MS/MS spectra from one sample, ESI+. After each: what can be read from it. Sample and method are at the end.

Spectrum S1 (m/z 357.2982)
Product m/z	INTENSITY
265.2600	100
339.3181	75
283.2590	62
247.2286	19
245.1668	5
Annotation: Ion formula C21H41O4+; adduct and structure open. A better scan would help confirm this. Much of the strong signal is not assigned to this ion. Observed at 22.1 min.

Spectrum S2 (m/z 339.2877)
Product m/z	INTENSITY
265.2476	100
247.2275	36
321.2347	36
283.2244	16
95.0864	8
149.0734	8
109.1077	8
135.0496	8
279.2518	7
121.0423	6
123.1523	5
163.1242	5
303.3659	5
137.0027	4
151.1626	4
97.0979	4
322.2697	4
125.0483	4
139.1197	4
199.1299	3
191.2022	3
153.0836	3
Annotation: Ion formula C21H39O3+; adduct and structure open. A better scan would help confirm this. Much of the strong signal is not assigned to this ion. Observed at 22.2 min.

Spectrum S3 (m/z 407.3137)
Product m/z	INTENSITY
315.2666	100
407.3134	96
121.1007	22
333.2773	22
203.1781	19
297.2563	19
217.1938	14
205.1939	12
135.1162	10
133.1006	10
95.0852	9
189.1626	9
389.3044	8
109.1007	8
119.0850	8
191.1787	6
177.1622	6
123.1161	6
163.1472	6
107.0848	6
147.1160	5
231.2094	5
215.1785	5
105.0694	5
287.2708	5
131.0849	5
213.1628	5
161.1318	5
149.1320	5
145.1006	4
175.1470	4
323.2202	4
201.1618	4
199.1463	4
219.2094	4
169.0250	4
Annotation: Likely formula C25H42O4 ([M+H]+, ion C25H43O4+). Observed at 22.2 min.
Annotated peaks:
  95.0852: C7H11+
  105.0694: C8H9+
  107.0848: C8H11+
  109.1007: C8H13+
  119.0850: C9H11+
  121.1007: C9H13+
  123.1161: C9H15+
  131.0849: C10H11+
  133.1006: C10H13+
  135.1162: C10H15+
  145.1006: C11H13+
  147.1160: C11H15+
  149.1320: C11H17+
  161.1318: C12H17+
  163.1472: C12H19+
  175.1470: C13H19+
  177.1622: C13H21+
  189.1626: C14H21+
  191.1787: C14H23+
  199.1463: C15H19+
  201.1618: C15H21+
  203.1781: C15H23+
  205.1939: C15H25+
  213.1628: C16H21+
  215.1785: C16H23+
  217.1938: C16H25+
  231.2094: C17H27+
  287.2708: C21H35+
  297.2563: C22H33+
  315.2666: C22H35O+ (C3H8O3 lost)
  323.2202: C19H31O4+ (C6H12 lost)
  333.2773: C22H37O2+ (C3H6O2 lost)
  389.3044: C25H41O3+ (H2O lost)
  407.3134: C25H43O4+ precursor

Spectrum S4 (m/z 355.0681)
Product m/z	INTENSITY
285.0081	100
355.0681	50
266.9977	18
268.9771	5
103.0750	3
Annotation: Likely siloxane background ion. Observed at 22.2 min.

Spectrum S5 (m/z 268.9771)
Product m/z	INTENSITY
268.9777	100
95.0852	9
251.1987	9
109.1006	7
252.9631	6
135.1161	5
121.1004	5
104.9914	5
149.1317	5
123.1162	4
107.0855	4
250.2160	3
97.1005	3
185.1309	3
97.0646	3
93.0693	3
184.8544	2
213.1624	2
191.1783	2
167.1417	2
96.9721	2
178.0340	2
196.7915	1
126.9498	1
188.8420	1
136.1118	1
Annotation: Not annotated. Observed at 22.3 min.

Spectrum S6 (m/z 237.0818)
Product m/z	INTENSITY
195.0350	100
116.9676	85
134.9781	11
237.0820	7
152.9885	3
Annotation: Likely calcium adduct ion: CaC8H21O3S+. Observed at 22.3 min.

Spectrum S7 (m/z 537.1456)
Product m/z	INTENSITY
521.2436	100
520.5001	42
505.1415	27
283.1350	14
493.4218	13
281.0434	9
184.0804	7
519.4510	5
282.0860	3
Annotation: Likely siloxane background ion. A better scan would help confirm this. Observed at 22.5 min.

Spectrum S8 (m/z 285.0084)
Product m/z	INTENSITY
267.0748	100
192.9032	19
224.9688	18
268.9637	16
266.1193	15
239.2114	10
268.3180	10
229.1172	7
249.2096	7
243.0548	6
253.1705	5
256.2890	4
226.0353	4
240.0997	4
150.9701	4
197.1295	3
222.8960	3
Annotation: Likely inorganic or metal-containing ion. A better scan would help confirm this. Observed at 22.8 min.

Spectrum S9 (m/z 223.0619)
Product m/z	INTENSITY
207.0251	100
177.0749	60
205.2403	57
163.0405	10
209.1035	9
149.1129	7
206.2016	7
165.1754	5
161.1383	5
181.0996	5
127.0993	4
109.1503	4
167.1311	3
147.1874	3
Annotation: Likely siloxane background ion. A better scan would help confirm this. Observed at 22.9 min.

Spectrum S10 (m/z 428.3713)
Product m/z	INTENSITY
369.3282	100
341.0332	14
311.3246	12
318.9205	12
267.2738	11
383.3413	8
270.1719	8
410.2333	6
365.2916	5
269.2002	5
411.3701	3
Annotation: Best ion formula, uncertain: C25H50NO4+. Much of the strong signal is not assigned to this ion. Observed at 22.9 min.

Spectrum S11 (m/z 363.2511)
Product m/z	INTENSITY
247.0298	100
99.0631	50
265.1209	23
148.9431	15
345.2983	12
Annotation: Ion formula C22H35O4+; adduct and structure open. A better scan would help confirm this. Much of the strong signal is not assigned to this ion. Observed at 23.0 min.

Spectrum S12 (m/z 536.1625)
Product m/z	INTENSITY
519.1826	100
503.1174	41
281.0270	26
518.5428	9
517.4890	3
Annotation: Likely siloxane background ion. A better scan would help confirm this. Observed at 23.1 min.

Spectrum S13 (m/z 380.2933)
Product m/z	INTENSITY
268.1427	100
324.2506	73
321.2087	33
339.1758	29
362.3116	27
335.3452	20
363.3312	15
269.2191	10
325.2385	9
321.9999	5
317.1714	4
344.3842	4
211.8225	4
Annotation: Ion formula C26H38NO+; adduct and structure open. A better scan would help confirm this. Much of the strong signal is not assigned to this ion. Observed at 23.2 min.

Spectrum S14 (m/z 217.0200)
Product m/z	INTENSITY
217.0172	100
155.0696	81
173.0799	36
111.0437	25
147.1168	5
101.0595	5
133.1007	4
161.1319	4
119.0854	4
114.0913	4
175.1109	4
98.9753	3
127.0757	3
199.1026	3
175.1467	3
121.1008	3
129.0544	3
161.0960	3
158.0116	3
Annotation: Unassigned. Observed at 23.2 min.

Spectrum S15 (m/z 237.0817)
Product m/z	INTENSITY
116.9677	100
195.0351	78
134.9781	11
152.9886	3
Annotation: Likely calcium adduct ion: CaC8H21O3S+. Observed at 23.3 min.

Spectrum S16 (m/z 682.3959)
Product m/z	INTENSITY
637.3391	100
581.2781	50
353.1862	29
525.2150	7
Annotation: Neutral losses: C2H7N to 637.3391. Observed at 23.5 min.

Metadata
Source: Mus musculus
Mass spectrometer: LTQ Orbitrap Velos
Study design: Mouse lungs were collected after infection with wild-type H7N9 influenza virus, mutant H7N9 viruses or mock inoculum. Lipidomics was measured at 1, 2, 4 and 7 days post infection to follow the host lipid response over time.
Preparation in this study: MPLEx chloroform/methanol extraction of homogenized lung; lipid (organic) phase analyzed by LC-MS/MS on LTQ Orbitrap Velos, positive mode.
Sample metadata: method: lipidomics LC-MS/MS positive mode, LTQ Orbitrap Velos; time: 4 days; material: lung
Data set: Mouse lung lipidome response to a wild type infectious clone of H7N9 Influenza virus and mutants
